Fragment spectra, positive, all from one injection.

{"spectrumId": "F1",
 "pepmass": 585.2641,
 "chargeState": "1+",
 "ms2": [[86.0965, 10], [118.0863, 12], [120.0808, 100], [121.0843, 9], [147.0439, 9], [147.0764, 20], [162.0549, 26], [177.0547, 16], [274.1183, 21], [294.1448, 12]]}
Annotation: Ion formula probably C27H41N2O12+. This ion alone may not settle the call. Confidence 0.75. Elutes at 158 s.

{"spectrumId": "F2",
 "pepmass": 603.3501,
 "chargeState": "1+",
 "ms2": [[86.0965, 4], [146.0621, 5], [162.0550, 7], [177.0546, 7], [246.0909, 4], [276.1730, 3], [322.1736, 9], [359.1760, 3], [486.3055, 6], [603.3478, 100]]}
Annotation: Fragments with one fitting formula: 86.0965 C5H12N+. Often a marker: 86.0965 (leucine or isoleucine immonium); isomers are possible. Elutes at 163 s.

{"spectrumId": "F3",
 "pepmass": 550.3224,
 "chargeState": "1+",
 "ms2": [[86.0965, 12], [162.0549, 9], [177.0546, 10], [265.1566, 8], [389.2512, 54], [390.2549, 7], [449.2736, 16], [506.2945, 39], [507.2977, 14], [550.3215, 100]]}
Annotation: Ion formula probably C27H44N5O7+. This spectrum alone may not be enough to confirm it. Confidence 0.54. Elutes at 167 s.

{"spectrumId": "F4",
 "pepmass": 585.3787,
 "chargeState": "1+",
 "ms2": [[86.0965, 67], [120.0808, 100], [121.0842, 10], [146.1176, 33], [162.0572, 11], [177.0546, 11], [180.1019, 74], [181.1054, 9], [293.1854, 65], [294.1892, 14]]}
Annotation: Fragments with one fitting formula: 120.0808 C8H10N+, 86.0965 C5H12N+. Often a marker: 120.0808 (phenylalanine immonium), 86.0965 (leucine or isoleucine immonium); isomers are possible. Elutes at 170 s.

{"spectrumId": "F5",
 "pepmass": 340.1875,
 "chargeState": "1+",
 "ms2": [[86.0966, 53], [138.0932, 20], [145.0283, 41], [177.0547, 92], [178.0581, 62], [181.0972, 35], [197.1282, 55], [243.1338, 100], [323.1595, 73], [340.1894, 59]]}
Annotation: Formula candidates: C16H26N3O5+, score 0.63. The first would be C16H25N3O5 as [M+H]+. If C16H26N3O5+: assigned ions: 323.1595 C16H23N2O5+, 243.1338 C11H19N2O4+, 197.1282 C10H17N2O2+, 177.0547 C10H9O3+. Elutes at 171 s.

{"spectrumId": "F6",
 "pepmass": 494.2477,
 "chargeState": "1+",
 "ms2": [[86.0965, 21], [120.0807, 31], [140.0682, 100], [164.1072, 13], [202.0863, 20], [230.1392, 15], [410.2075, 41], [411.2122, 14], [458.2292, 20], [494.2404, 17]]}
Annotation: Fragments with one fitting formula: 164.1072 C10H14NO+, 120.0807 C8H10N+, 86.0965 C5H12N+. Often a marker: 120.0807 (phenylalanine immonium), 86.0965 (leucine or isoleucine immonium); isomers are possible. Elutes at 175 s.

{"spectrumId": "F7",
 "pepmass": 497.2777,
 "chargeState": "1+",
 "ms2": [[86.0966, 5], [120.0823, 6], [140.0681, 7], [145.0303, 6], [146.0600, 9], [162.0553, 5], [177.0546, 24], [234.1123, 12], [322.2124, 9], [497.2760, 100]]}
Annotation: Ion formula probably C22H42NO11+. The selected precursor is its M+1 isotope peak. Confidence 0.57. Elutes at 177 s.

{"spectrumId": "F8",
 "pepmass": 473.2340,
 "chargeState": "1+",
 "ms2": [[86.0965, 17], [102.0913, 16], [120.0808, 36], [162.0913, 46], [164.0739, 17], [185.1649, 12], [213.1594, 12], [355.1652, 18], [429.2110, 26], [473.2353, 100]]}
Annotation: Fragments with one fitting formula: 120.0808 C8H10N+, 86.0965 C5H12N+. Often a marker: 120.0808 (phenylalanine immonium), 86.0965 (leucine or isoleucine immonium); isomers are possible. Elutes at 178 s.

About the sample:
Organism or sample type: Zea mays
Acquired on: Q-Exactive
Preparation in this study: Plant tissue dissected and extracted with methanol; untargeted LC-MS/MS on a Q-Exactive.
Treatment: untreated control
Extract: methanol
Material: corn plant tissue
Dataset: Corn-Bacillus Interaction V
Tags: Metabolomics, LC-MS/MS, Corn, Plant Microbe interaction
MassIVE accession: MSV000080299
